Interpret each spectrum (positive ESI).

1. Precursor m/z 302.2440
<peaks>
243.171(100%) [C12H23N2O3+ (loss of C3H9N)]
199.145(12%) [C10H19N2O2+ (loss of C5H13NO)]
244.175(10%)
184.097(10%)
215.176(7%) [C11H23N2O2+ (loss of C4H9NO)]
197.165(5%) [C11H21N2O+ (loss of C4H11NO2)]
156.102(4%) [C8H14NO2+ (loss of C7H18N2O)]
138.092(3%)
84.082(3%)
112.112(3%)
140.107(3%)
112.076(2%)
185.095(2%)
110.098(1%)
</peaks>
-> Tentative composition C15H32N3O3+. Confidence 0.64. It comes off at 0.2 min.

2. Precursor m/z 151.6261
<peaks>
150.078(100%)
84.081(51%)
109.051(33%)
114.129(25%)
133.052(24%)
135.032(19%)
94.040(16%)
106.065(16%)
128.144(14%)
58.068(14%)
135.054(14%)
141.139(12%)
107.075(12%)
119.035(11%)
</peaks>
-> Unknown. It comes off at 0.3 min.

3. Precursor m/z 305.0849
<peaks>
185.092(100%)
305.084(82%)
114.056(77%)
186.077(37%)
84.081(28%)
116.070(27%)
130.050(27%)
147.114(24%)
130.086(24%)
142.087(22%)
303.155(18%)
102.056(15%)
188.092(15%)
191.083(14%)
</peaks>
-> By mass alone: 130.050 C5H8NO3+, 114.056 C5H8NO2+, 102.056 C4H8NO2+, 84.081 C5H10N+. It comes off at 0.3 min.

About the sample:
Source: Mus musculus
MS platform: maXis
Material: feces
Extract: 50% methanol
Sex: male
Treatment: Salmonella infection
Health: unhealthy (Salmonella infected)
Time: day 11
Method: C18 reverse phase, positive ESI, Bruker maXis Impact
Data set: SEED - Mouse Fecal Samples
MassIVE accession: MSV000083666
